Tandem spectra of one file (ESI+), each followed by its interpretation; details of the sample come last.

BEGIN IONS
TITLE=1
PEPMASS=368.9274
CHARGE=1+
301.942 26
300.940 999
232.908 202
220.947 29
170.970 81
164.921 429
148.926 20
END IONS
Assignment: Reads as inorganic or metal-containing ion. Eluted at 15 s.

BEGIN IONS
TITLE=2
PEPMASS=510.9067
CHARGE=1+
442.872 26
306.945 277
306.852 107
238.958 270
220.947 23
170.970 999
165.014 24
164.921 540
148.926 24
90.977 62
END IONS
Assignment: Reads as inorganic or metal-containing ion. Eluted at 16 s.

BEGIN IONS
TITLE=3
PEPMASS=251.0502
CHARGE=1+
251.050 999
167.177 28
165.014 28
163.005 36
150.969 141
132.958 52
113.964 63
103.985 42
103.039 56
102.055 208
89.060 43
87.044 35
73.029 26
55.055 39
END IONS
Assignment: Low-mass fragments fit 73.029 C3H5O2+, 55.055 C4H7+. Eluted at 38 s.

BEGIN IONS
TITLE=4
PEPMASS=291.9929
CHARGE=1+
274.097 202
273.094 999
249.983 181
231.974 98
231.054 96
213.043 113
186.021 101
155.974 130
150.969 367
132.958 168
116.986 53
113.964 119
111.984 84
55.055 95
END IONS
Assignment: Likely iron adduct ion: FeC14H8N2O2+. Eluted at 38 s.

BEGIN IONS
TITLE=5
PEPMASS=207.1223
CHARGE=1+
184.969 86
184.919 66
133.086 191
131.070 203 C6H11O3+
121.086 175 C5H13O3+
103.076 245 C5H11O2+
89.060 765 C4H9O2+
87.044 999 C4H7O2+
65.920 50
59.050 341 C3H7O+
57.980 37
END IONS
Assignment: Tentatively methyl 3-[2-(2-methoxyethoxy)ethoxy]propanoate, COCCOCCOCCC(=O)OC or a related isomer (C9H18O5, [M+H]+). Eluted at 41 s.
Candidates for C9H18O5 [M+H]+, with the chance of each: methyl 3-[2-(2-methoxyethoxy)ethoxy]propanoate, COCCOCCOCCC(=O)OC: 46%; other: 54%

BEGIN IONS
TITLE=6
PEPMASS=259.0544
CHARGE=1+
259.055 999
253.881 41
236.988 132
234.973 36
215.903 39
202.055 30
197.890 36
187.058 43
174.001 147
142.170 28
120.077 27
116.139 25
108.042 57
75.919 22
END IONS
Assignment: Reads as inorganic or metal-containing ion. Eluted at 82 s.

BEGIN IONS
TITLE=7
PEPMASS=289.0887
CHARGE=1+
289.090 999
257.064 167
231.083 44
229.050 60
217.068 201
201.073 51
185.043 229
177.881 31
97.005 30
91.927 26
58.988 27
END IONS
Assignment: Neutral losses: CH4O to 257.064. Tentative formulas, best first: C16H17O3S+ 0.37; C10H18NaO8+ 0.23. Eluted at 92 s.

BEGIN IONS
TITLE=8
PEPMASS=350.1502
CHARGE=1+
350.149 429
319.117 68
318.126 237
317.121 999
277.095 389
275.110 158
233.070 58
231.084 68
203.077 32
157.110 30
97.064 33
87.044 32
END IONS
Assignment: Tentative composition C20H20N3O3+. Eluted at 123 s.

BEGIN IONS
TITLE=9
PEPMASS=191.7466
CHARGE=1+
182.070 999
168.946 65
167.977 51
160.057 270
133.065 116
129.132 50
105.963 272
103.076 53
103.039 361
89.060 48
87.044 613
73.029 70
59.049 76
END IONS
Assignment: No annotation. Eluted at 125 s.

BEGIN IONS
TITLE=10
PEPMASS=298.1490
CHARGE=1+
253.165 55
253.129 57 C10H21O7+
207.122 39
175.097 152 C8H15O4+
133.086 129
131.070 176 C6H11O3+
131.034 49 C5H7O4+
121.086 56 C5H13O3+
103.075 199 C5H11O2+
103.039 350 C4H7O3+
89.060 307 C4H9O2+
87.044 999 C4H7O2+
73.029 433 C3H5O2+
59.050 122 C3H7O+
END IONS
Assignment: Tentative composition C11H24NO8+. Eluted at 126 s.
Candidates for C11H20O8 [M+NH4]+, with the chance of each: O=COCCOCCOCCOCCOCC(=O)O (in silico): 10%; other: 90%

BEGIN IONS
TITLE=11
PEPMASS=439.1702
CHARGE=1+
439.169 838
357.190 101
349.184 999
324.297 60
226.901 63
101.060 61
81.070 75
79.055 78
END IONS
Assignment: Tentative formulas, best first: C16H33NaO10P+ 0.55. If right, neutral C16H33O10P, [M+Na]+. Under C16H33NaO10P+: fragment formulas: 357.190 C16H30NaO7+, 101.060 C5H9O2+, 81.070 C6H9+, 79.055 C6H7+. Eluted at 129 s.

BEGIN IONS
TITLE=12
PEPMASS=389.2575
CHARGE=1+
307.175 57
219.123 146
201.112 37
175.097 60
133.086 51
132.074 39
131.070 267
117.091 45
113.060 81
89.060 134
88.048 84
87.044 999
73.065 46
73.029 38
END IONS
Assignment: [M+NH4]+ of C16H34O9; best candidate, uncertain: Octaethylene glycol, OCCOCCOCCOCCOCCOCCOCCOCCO. What was isolated is the M+1 isotope of that ion. Eluted at 129 s.

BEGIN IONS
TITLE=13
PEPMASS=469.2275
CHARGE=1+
317.121 112
267.105 37
191.092 47 C8H15O5+
177.113 42
147.065 121 C6H11O4+
133.086 139
131.070 36
103.076 37
103.039 999 C4H7O3+
89.060 390 C4H9O2+
87.044 263 C4H7O2+
79.054 35
73.029 38
59.050 39
END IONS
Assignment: Likely formula C20H36O12 ([M+H]+, ion C20H37O12+). Eluted at 167 s.

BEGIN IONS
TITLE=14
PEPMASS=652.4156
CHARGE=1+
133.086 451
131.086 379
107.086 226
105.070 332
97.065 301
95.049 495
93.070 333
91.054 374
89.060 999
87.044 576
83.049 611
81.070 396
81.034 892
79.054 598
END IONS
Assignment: Low-mass fragments fit 131.086 C10H11+, 107.086 C8H11+, 105.070 C8H9+, 97.065 C6H9O+, 95.049 C6H7O+, 93.070 C7H9+, 91.054 C7H7+, 89.060 C4H9O2+, 87.044 C4H7O2+, 83.049 C5H7O+, 81.070 C6H9+, 81.034 C5H5O+, 79.054 C6H7+. Possible markers: 91.054 (benzyl or tropylium), 89.060 (polyethylene glycol unit). Tentative formulas, best first: C34H58N3O9+ 0.20; C32H63NO10P+ 0.09. Eluted at 175 s.

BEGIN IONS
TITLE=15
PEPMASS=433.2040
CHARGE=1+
433.204 611 precursor
415.256 31
375.198 49 C16H32NaO8+
268.747 25
177.112 135
151.000 26
138.058 27
134.090 32
133.086 472
113.060 57 C6H9O2+
90.063 59
89.060 999 C4H9O2+
87.044 106 C4H7O2+
83.049 27
END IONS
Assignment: Likely formula C18H34O10 ([M+Na]+, ion C18H34NaO10+). Another ion of the same compound would help confirm this. Eluted at 180 s.

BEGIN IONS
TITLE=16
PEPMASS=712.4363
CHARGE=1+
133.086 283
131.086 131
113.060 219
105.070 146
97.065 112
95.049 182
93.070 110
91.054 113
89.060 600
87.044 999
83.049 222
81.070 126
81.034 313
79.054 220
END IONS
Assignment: Low-mass fragments fit 131.086 C10H11+, 113.060 C6H9O2+, 105.070 C8H9+, 97.065 C6H9O+, 95.049 C6H7O+, 93.070 C7H9+, 91.054 C7H7+, 89.060 C4H9O2+, 87.044 C4H7O2+, 83.049 C5H7O+, 81.070 C6H9+, 81.034 C5H5O+, 79.054 C6H7+. Possible markers: 89.060 (polyethylene glycol unit). Eluted at 183 s.

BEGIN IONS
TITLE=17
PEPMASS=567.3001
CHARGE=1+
567.300 999 precursor
133.086 73
131.085 40 C10H11+
107.049 33 C7H7O+
105.070 45 C8H9+
97.065 34 C6H9O+
95.049 51 C6H7O+
93.070 49 C7H9+
91.054 32 C7H7+
89.060 154 C4H9O2+
83.049 81 C5H7O+
81.070 51 C6H9+
81.034 112 C5H5O+
79.054 69 C6H7+
END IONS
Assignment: Tentative composition C24H48NaO13+. Another ion of the same compound would help confirm this. Eluted at 196 s.

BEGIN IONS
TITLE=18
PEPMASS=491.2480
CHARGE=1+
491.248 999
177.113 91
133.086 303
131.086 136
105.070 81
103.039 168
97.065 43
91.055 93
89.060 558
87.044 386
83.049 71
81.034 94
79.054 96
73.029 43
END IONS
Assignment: Tentative formulas, best first: C23H39O11+ 0.81. Under C23H39O11+: fragments: 131.086 C10H11+, 105.070 C8H9+, 103.039 C4H7O3+, 97.065 C6H9O+, 91.055 C7H7+, 89.060 C4H9O2+, 87.044 C4H7O2+, 83.049 C5H7O+, 81.034 C5H5O+, 79.054 C6H7+, 73.029 C3H5O2+. Eluted at 204 s.

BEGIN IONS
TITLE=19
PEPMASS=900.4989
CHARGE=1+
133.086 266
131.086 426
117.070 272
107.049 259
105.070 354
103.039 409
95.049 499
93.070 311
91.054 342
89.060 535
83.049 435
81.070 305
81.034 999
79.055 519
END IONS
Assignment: Low-mass fragments fit 131.086 C10H11+, 117.070 C9H9+, 107.049 C7H7O+, 105.070 C8H9+, 103.039 C4H7O3+, 95.049 C6H7O+, 93.070 C7H9+, 91.054 C7H7+, 89.060 C4H9O2+, 83.049 C5H7O+, 81.070 C6H9+, 81.034 C5H5O+, 79.055 C6H7+. Possible markers: 91.054 (benzyl or tropylium), 89.060 (polyethylene glycol unit). Eluted at 208 s.

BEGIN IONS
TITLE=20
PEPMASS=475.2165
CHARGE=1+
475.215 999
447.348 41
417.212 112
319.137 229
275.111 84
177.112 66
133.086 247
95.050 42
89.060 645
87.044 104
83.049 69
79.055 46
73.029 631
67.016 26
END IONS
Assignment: Low-mass fragments fit 95.050 C6H7O+, 89.060 C4H9O2+, 87.044 C4H7O2+, 83.049 C5H7O+, 79.055 C6H7+, 73.029 C3H5O2+. Possible markers: 89.060 (polyethylene glycol unit). Tentative formulas, best first: C20H36NaO11+ 0.12. Eluted at 220 s.

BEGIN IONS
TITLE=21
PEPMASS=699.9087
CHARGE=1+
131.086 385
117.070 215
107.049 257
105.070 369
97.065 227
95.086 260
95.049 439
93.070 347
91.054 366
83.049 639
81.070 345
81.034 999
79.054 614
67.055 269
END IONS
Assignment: Low-mass fragments fit 131.086 C10H11+, 117.070 C9H9+, 107.049 C7H7O+, 105.070 C8H9+, 97.065 C6H9O+, 95.086 C7H11+, 95.049 C6H7O+, 93.070 C7H9+, 91.054 C7H7+, 83.049 C5H7O+, 81.070 C6H9+, 81.034 C5H5O+, 79.054 C6H7+, 67.055 C5H7+. Possible markers: 91.054 (benzyl or tropylium). Eluted at 233 s.

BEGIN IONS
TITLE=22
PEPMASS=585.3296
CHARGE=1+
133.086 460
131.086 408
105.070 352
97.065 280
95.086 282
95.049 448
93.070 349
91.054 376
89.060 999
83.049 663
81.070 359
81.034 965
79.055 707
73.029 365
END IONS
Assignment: Tentative formulas, best first: C27H53O11S+ 0.68; C29H50N2O8P+ 0.08. If right, neutral C27H52O11S, [M+H]+. Under C27H53O11S+: fragments: 131.086 C10H11+, 105.070 C8H9+, 97.065 C6H9O+, 95.086 C7H11+, 95.049 C6H7O+, 93.070 C7H9+, 91.054 C7H7+, 89.060 C4H9O2+, 83.049 C5H7O+, 81.070 C6H9+, 81.034 C5H5O+, 79.055 C6H7+, 73.029 C3H5O2+. Eluted at 234 s.

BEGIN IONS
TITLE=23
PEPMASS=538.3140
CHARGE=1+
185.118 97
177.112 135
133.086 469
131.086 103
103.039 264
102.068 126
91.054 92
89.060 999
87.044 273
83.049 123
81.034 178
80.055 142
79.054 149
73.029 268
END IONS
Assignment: Tentative formulas, best first: C25H49NO9P+ 0.58. If right, neutral C25H48NO9P, [M+H]+. Under C25H49NO9P+: assigned ions: 185.118 C10H17O3+, 131.086 C10H11+, 103.039 C4H7O3+, 91.054 C7H7+, 89.060 C4H9O2+, 87.044 C4H7O2+, 83.049 C5H7O+, 81.034 C5H5O+, 79.054 C6H7+, 73.029 C3H5O2+. Eluted at 238 s.

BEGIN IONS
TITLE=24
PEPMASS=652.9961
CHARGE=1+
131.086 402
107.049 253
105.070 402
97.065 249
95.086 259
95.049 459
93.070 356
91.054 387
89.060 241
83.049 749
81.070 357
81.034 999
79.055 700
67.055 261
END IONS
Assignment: Low-mass fragments fit 131.086 C10H11+, 107.049 C7H7O+, 105.070 C8H9+, 97.065 C6H9O+, 95.086 C7H11+, 95.049 C6H7O+, 93.070 C7H9+, 91.054 C7H7+, 89.060 C4H9O2+, 83.049 C5H7O+, 81.070 C6H9+, 81.034 C5H5O+, 79.055 C6H7+, 67.055 C5H7+. Possible markers: 91.054 (benzyl or tropylium), 89.060 (polyethylene glycol unit). Eluted at 240 s.

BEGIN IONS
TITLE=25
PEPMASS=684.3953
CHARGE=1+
131.086 384 C10H11+
105.070 381 C8H9+
97.065 252 C6H9O+
95.086 268 C7H11+
95.049 449 C6H7O+
93.070 354 C7H9+
91.054 397 C7H7+
89.060 259 C4H9O2+
83.049 651 C5H7O+
81.070 373 C6H9+
81.034 999 C5H5O+
79.055 679 C6H7+
67.055 262 C5H7+
55.055 246 C4H7+
END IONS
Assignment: Tentative composition C35H58NO12+. Eluted at 242 s.

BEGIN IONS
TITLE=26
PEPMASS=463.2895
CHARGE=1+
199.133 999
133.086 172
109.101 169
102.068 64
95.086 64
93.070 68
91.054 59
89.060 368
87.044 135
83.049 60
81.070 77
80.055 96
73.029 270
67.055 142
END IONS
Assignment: Tentative formulas, best first: C23H43O9+ 0.73. If right, neutral C23H42O9, [M+H]+. Under C23H43O9+: fragments: 199.133 C11H19O3+, 109.101 C8H13+, 95.086 C7H11+, 93.070 C7H9+, 91.054 C7H7+, 89.060 C4H9O2+, 87.044 C4H7O2+, 83.049 C5H7O+, 81.070 C6H9+, 73.029 C3H5O2+, 67.055 C5H7+. Eluted at 255 s.

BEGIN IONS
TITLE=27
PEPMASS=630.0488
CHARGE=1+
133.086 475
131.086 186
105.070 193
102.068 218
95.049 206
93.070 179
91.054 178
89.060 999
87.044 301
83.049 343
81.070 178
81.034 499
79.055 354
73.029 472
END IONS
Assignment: Low-mass fragments fit 131.086 C10H11+, 105.070 C8H9+, 95.049 C6H7O+, 93.070 C7H9+, 91.054 C7H7+, 89.060 C4H9O2+, 87.044 C4H7O2+, 83.049 C5H7O+, 81.070 C6H9+, 81.034 C5H5O+, 79.055 C6H7+, 73.029 C3H5O2+. Possible markers: 91.054 (benzyl or tropylium), 89.060 (polyethylene glycol unit). Eluted at 272 s.

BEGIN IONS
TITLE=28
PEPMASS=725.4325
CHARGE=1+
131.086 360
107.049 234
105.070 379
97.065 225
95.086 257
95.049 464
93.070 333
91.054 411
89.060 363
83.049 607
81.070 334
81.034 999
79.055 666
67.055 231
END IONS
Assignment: Tentative formulas, best first: C35H65O15+ 0.73. If right, neutral C35H64O15, [M+H]+. Under C35H65O15+: fragment formulas: 131.086 C10H11+, 107.049 C7H7O+, 105.070 C8H9+, 97.065 C6H9O+, 95.086 C7H11+, 95.049 C6H7O+, 93.070 C7H9+, 91.054 C7H7+, 89.060 C4H9O2+, 83.049 C5H7O+, 81.070 C6H9+, 81.034 C5H5O+, 79.055 C6H7+, 67.055 C5H7+. Eluted at 276 s.

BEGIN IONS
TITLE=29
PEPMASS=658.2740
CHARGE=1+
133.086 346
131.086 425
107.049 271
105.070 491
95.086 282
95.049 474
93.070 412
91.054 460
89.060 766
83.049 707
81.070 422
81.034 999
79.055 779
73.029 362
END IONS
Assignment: Low-mass fragments fit 131.086 C10H11+, 107.049 C7H7O+, 105.070 C8H9+, 95.086 C7H11+, 95.049 C6H7O+, 93.070 C7H9+, 91.054 C7H7+, 89.060 C4H9O2+, 83.049 C5H7O+, 81.070 C6H9+, 81.034 C5H5O+, 79.055 C6H7+, 73.029 C3H5O2+. Possible markers: 91.054 (benzyl or tropylium), 89.060 (polyethylene glycol unit). Eluted at 280 s.

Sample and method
Acquired on: Q Exactive
This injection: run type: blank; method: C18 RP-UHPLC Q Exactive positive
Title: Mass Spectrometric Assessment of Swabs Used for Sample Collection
